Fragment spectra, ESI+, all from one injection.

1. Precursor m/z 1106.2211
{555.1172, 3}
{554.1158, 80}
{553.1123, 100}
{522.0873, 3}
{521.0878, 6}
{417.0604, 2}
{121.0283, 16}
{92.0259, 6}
Ion formula C62H41O20+; adduct and structure open. The selected precursor is its M+1 isotope peak.

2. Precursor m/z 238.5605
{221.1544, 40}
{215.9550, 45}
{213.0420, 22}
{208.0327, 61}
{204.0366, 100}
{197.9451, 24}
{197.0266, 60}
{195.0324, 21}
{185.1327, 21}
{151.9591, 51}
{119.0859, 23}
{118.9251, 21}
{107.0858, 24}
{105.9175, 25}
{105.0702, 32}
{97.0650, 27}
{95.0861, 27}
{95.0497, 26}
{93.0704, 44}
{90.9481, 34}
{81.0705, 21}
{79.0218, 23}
Formula: undetermined. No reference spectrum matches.

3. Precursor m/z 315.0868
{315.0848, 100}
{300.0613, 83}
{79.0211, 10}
Ion formula C17H15O6+; adduct and structure open. A better scan would help confirm this.

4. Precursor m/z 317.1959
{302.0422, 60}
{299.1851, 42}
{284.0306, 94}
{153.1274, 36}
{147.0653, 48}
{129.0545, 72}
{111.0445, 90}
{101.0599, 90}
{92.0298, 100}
C16H29O6+; most likely C16H28O6 as [M+H]+. No structure assigned. Estimated probability 0.90.
Assigned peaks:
m/z 101.0599 C5H9O2+
m/z 111.0445 C6H7O2+
m/z 129.0545 C6H9O3+
m/z 147.0653 C6H11O4+
m/z 153.1274 C10H17O+
m/z 299.1851 C16H27O5+

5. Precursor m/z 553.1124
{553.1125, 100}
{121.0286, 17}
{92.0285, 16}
Tentative composition C31H21O10+. Class: Flavonoids. Estimated probability 0.54.
Assigned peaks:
m/z 121.0286 C7H5O2+
m/z 553.1125 C31H21O10+ precursor
Candidates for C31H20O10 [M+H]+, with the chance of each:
Bilobetin, COc1ccc(-c2cc(=O)c3c(O)cc(O)cc3o2)cc1-c1c(O)cc(O)c2c(=O)cc(-c3ccc(O)cc3)oc12 0.07
COc1c(-c2c(O)cc(O)c3c(=O)cc(-c4ccc(O)cc4)oc23)c(O)cc2oc(-c3ccc(O)cc3)cc(=O)c12 0.03
Sotetsuflavone, COc1cc(O)c2c(=O)cc(-c3ccc(O)cc3)oc2c1-c1cc(-c2cc(=O)c3c(O)cc(O)cc3o2)ccc1O 0.03
not listed 0.87

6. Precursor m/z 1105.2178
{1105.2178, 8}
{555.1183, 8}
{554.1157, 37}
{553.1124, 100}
Ion formula C62H41O20+; adduct and structure open. A better scan would help confirm this. Some main peaks are unassigned, so the spectrum may be mixed.

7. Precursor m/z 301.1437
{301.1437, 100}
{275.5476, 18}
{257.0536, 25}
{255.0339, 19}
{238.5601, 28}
Tentative composition C18H21O4+. Possibly formed in the source.

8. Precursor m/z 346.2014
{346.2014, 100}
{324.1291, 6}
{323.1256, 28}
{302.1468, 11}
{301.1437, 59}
Tentative composition C20H28NO4+. Estimated probability 0.71.
Assigned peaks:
m/z 301.1437 C18H21O4+
m/z 346.2014 C20H28NO4+ precursor

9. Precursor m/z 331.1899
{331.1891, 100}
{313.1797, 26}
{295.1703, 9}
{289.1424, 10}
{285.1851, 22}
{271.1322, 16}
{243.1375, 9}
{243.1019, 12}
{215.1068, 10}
Likely Carnosol, CC(C)c1cc2c(c(O)c1O)C13CCCC(C)(C)C1CC2OC3=O (C20H26O4, [M+H]+). Estimated probability 0.79.
Assigned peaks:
m/z 215.1068 C14H15O2+
m/z 243.1019 C15H15O3+
m/z 243.1375 C16H19O2+
m/z 271.1322 C17H19O3+
m/z 285.1851 C19H25O2+
m/z 313.1797 C20H25O3+
m/z 331.1891 C20H27O4+ precursor
Candidates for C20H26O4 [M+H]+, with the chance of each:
Carnosol, CC(C)c1cc2c(c(O)c1O)C13CCCC(C)(C)C1CC2OC3=O 0.79
14-deoxycoleon U, CC(C)c1cc2c(c(O)c1O)C1(C)CCCC(C)(C)C1=C(O)C2=O 0.06
not listed 0.15

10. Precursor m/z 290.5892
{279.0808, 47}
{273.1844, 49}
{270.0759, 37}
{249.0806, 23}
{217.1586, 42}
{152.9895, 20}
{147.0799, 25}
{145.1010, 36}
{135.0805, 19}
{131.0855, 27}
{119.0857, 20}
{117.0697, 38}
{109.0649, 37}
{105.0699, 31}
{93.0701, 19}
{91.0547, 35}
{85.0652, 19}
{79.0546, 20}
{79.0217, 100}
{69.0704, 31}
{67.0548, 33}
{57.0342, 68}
By mass alone: 85.0652 C5H9O+, 79.0546 C6H7+. Formula: undetermined. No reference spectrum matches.

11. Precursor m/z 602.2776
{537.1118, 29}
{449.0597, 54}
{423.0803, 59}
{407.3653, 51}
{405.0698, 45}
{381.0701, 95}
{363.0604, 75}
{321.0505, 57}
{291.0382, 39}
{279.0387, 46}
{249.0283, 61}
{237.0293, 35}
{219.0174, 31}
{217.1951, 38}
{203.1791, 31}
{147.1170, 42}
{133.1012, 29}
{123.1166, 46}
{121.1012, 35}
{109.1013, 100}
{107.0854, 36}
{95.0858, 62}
By mass alone: 147.1170 C11H15+, 133.1012 C10H13+, 123.1166 C9H15+, 121.1012 C9H13+, 109.1013 C8H13+, 107.0854 C8H11+, 95.0858 C7H11+. Formula: undetermined. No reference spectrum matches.

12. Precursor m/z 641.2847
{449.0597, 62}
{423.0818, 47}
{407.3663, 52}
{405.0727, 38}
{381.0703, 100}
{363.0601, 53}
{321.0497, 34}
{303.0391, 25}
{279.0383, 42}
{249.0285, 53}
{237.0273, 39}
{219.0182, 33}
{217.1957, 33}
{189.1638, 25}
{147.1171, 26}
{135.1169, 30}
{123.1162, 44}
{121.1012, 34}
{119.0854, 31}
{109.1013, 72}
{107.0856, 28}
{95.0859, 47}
By mass alone: 147.1171 C11H15+, 135.1169 C10H15+, 121.1012 C9H13+, 119.0854 C9H11+, 109.1013 C8H13+, 107.0856 C8H11+, 95.0859 C7H11+. Formula: undetermined. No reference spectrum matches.

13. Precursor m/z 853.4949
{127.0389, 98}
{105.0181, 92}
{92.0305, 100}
Ion formula C45H73O15+; adduct and structure open. A better scan would help confirm this. Estimated probability 0.96.
Assigned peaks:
m/z 105.0181 C3H5O4+
m/z 127.0389 C6H7O3+

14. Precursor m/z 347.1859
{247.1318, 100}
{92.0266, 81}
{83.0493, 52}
Ion formula C20H27O5+; adduct and structure open. Class: Prenol lipids. A better scan would help confirm this. Estimated probability 0.97.
Assigned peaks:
m/z 83.0493 C5H7O+
m/z 92.0266 C6H4O+•

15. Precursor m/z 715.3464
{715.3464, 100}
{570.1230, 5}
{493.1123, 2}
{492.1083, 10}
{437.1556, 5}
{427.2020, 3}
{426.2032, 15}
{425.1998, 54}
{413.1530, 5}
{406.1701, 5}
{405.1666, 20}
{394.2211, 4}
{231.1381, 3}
Tentative composition C40H52NaO10+. Another ion of the same compound would help confirm this.
